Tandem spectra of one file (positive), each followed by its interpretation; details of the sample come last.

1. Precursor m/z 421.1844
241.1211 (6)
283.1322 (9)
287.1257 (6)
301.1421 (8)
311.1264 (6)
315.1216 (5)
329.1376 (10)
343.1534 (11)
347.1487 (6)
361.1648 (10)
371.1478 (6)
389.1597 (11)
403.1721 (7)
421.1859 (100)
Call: C22H29O8+; most likely C22H28O8 as [M+H]+. No structure assigned. Estimated probability 0.90. Retention 442 s.
Peaks:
- 421.1859 precursor
- 403.1721 C22H27O7+ loss of H2O
- 371.1478 C21H23O6+ loss of CH6O2
- 329.1376 C19H21O5+ loss of C3H8O3
- 315.1216 C18H19O5+
- 311.1264 C19H19O4+
- 301.1421 C18H21O4+
- 287.1257 C17H19O4+
- 283.1322 C18H19O3+
- 241.1211 C16H17O2+

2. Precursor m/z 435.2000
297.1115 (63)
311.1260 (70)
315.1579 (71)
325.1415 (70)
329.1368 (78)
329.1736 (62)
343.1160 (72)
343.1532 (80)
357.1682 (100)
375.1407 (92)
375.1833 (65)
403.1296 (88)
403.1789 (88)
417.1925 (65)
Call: C23H31O8+; most likely C23H30O8 as [M+H]+. No structure assigned. Estimated probability 0.88. Retention 433 s.
Peaks:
- 357.1682 C21H25O5+ loss of C2H6O3
- 343.1532 C20H23O5+ loss of C3H8O3
- 329.1736 C20H25O4+
- 329.1368 C19H21O5+
- 325.1415 C20H21O4+
- 315.1579 C19H23O4+

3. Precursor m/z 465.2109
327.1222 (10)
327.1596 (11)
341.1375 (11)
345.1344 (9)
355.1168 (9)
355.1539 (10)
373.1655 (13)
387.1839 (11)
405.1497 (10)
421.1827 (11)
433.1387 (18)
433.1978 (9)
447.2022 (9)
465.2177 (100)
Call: C24H33O9+; most likely C24H32O9 as [M+H]+. No structure assigned. Retention 430 s.

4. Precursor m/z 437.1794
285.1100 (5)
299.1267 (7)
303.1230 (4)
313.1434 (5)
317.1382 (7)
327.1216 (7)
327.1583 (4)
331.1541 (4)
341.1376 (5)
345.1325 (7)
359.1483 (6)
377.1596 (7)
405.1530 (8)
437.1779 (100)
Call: Ion formula probably C22H29O9+. Estimated probability 0.80. Retention 430 s.
Peaks:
- 437.1779 precursor
- 405.1530 C21H25O8+ loss of CH4O
- 345.1325 C19H21O6+ loss of C3H8O3
- 341.1376 C20H21O5+ loss of C2H8O4
- 327.1583 C20H23O4+
- 327.1216 C19H19O5+
- 299.1267 C18H19O4+
- 285.1100 C17H17O4+

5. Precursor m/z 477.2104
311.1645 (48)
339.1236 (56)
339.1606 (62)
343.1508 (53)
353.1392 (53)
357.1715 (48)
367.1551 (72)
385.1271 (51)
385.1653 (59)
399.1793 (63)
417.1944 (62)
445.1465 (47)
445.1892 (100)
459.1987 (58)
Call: Composition C25H33O9+; not identified further. A better scan would help confirm this. Retention 453 s.

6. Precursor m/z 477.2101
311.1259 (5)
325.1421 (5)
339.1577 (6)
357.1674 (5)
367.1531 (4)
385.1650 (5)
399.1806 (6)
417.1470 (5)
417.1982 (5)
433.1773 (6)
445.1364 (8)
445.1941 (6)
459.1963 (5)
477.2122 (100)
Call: Ion formula probably C25H33O9+. Estimated probability 0.50. Retention 435 s.
Peaks:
- 477.2122 precursor
- 367.1531 C22H23O5+
- 357.1674 C21H25O5+
- 339.1577 C21H23O4+
- 325.1421 C20H21O4+
- 311.1259 C19H19O4+

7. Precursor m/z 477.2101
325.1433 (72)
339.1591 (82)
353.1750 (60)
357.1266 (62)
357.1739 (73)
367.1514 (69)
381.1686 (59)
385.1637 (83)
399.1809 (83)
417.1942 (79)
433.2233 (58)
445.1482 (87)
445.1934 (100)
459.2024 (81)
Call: Composition C25H33O9+; not identified further. A better scan would help confirm this. Retention 445 s.

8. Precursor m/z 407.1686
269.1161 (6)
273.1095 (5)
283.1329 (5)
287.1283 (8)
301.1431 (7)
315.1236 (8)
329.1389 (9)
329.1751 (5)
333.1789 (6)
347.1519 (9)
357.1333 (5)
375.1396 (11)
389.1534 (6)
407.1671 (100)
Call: Composition C21H27O8+; not identified further. A better scan would help confirm this. Retention 421 s.

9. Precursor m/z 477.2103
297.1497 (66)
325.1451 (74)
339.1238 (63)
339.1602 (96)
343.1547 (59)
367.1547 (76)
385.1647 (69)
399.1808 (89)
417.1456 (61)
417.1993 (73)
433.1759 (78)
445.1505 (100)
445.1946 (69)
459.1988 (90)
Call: Composition C25H33O9+; not identified further. A better scan would help confirm this. Retention 431 s.

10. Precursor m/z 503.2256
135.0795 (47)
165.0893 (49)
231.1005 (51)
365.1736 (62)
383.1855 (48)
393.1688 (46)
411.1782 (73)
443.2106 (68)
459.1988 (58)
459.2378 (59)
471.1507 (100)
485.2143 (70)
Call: Ion formula probably C27H35O9+. A better scan would help confirm this. Estimated probability 0.82. Retention 470 s.
Peaks:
- 485.2143 C27H33O8+ loss of H2O
- 459.1988 C25H31O8+ loss of C2H4O
- 411.1782 C24H27O6+ loss of C3H8O3
- 393.1688 C24H25O5+
- 365.1736 C23H25O4+
- 231.1005 C14H15O3+
- 165.0893 C10H13O2+
- 135.0795 C9H11O+
Chance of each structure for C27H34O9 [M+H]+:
- COC(=O)CC1C(C)(C)C2OC34CC2C(=O)C1(C)C3(O)CCC1(C)C(c2ccoc2)OC(=O)CC14O, p=21%
- Cyclocalamin, COC(=O)CC1OC(C)(C)C2C(=O)C(O)C3(C)C(CCC4(C)C(c5ccoc5)OC(=O)C5OC543)C12C, p=9%
- COC(=O)C(O)C1C(C)(C)C2OC34CC2C(=O)C1(C)C3CCC1(C)C(c2ccoc2)OC(=O)CC14O, p=3%
- something else, p=67%

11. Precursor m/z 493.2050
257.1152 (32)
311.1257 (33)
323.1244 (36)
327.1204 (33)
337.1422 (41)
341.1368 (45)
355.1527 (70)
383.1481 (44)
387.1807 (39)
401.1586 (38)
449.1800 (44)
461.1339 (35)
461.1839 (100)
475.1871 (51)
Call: Ion formula probably C25H33O10+. Retention 428 s.

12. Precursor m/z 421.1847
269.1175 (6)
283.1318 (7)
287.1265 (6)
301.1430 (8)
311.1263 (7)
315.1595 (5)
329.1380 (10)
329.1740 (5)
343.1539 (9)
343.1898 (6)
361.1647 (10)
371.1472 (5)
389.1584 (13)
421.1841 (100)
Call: C22H29O8+; most likely C22H28O8 as [M+H]+. No structure assigned. Retention 472 s.

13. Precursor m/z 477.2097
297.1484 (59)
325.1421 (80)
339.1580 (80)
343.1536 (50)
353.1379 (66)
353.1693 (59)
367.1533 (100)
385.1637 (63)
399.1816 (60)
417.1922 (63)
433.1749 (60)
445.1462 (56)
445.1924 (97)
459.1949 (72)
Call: Ion formula probably C25H33O9+. Retention 454 s.

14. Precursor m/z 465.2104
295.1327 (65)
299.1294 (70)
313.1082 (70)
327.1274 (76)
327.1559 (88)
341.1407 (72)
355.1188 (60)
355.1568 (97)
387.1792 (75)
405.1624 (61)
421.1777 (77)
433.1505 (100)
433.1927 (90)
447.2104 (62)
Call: Ion formula probably C24H33O9+. A better scan would help confirm this. Retention 456 s.

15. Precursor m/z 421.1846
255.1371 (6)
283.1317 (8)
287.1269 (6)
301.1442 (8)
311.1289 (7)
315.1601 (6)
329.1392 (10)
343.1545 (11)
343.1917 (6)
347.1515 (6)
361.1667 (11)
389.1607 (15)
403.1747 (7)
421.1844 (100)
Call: Composition C22H29O8+; not identified further. A better scan would help confirm this. Retention 460 s.

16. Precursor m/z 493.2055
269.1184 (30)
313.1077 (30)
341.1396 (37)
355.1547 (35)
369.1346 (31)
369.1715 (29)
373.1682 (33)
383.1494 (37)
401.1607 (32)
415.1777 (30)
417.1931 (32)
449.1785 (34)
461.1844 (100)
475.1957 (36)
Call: Ion formula probably C25H33O10+. A better scan would help confirm this. Retention 429 s.

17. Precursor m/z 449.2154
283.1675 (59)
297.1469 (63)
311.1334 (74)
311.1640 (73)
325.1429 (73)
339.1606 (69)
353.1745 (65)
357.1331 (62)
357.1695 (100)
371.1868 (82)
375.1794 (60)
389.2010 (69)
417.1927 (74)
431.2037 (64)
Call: C24H33O8+; most likely C24H32O8 as [M+H]+. No structure assigned. Retention 502 s.

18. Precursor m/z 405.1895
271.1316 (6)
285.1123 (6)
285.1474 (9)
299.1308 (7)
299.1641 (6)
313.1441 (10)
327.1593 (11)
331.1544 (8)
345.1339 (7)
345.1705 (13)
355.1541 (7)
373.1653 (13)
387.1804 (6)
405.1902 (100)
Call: Ion formula probably C22H29O7+. The call may need more than this one scan. Retention 481 s.

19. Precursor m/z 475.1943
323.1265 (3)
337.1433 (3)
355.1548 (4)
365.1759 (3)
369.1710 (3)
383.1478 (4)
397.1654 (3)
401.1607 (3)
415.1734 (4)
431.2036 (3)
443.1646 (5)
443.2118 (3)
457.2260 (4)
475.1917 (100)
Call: Ion formula probably C25H31O9+. Another ion of the same compound would help confirm this. Retention 460 s.

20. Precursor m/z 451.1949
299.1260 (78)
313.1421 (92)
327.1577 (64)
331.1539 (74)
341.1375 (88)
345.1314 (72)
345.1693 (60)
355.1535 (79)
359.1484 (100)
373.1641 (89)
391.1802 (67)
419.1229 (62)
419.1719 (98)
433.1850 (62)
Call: C23H31O9+; most likely C23H30O9 as [M+H]+. No structure assigned. Retention 420 s.

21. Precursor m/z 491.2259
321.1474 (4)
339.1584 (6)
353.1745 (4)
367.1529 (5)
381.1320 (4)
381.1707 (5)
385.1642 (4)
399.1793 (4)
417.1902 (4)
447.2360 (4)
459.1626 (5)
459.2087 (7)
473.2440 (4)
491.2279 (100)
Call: Ion formula probably C26H35O9+. Retention 495 s.

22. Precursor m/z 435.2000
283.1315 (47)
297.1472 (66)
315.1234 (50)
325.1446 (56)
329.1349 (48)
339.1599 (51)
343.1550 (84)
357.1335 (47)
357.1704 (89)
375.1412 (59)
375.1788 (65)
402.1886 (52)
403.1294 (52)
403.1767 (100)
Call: Composition C23H31O8+; not identified further. A better scan would help confirm this. Retention 449 s.

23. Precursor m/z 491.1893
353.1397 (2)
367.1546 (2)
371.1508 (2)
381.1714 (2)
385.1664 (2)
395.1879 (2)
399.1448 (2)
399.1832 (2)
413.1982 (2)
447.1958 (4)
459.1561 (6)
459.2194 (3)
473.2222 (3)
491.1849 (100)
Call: No confident match or formula. Retention 431 s.

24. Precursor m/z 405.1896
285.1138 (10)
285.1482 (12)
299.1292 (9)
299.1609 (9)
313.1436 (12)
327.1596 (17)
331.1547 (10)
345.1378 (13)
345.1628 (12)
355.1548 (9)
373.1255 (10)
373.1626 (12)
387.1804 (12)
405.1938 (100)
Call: Losses from the precursor: CH4O to 373.1626. Retention 438 s.

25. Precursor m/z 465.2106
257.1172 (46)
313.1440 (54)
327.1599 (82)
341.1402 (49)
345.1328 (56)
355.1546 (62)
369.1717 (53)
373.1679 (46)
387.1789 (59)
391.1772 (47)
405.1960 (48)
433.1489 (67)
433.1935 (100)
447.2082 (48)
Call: Ion formula probably C24H33O9+. A better scan would help confirm this. Retention 458 s.

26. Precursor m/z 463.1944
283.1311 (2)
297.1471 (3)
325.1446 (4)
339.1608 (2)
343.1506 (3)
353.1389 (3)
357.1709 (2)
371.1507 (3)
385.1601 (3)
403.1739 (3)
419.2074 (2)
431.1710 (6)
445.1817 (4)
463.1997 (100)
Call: Losses from the precursor: H2O to 445.1817, C6H12O6 to 283.1311. Retention 427 s.

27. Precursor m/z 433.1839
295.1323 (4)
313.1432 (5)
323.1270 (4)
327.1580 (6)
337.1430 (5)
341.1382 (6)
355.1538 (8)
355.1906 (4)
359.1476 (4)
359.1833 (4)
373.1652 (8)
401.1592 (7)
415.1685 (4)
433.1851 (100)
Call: C23H29O8+; most likely C23H28O8 as [M+H]+. No structure assigned. Retention 434 s.

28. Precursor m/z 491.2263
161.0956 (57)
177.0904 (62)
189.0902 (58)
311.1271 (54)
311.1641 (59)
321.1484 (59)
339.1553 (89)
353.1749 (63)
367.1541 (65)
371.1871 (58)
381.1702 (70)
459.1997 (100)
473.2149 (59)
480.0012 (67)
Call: Ion formula probably C26H35O9+. Retention 508 s.

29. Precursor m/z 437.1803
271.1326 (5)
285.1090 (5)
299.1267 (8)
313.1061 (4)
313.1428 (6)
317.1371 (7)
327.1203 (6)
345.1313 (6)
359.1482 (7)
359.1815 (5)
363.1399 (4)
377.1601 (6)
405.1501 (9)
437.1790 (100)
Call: Ion formula probably C22H29O9+. Estimated probability 0.80. Retention 435 s.
Peaks:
- 437.1790 precursor
- 359.1482 C20H23O6+ loss of C2H6O3
- 345.1313 C19H21O6+ loss of C3H8O3
- 327.1203 C19H19O5+
- 317.1371 C18H21O5+
- 313.1428 C19H21O4+
- 299.1267 C18H19O4+

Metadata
Source given for the study: environmental samples
Mass spectrometer: Q Exactive
Study design: Deep (>500 m) Pacific Ocean seawater samples from several sites were analysed for refractory dissolved organic matter by untargeted mass spectrometry. The design is descriptive across sampling sites, with blanks and standards as controls.
Setting: California Current Ecosystem, deep water (>500 m)
Material: deep seawater dissolved organic matter
Title: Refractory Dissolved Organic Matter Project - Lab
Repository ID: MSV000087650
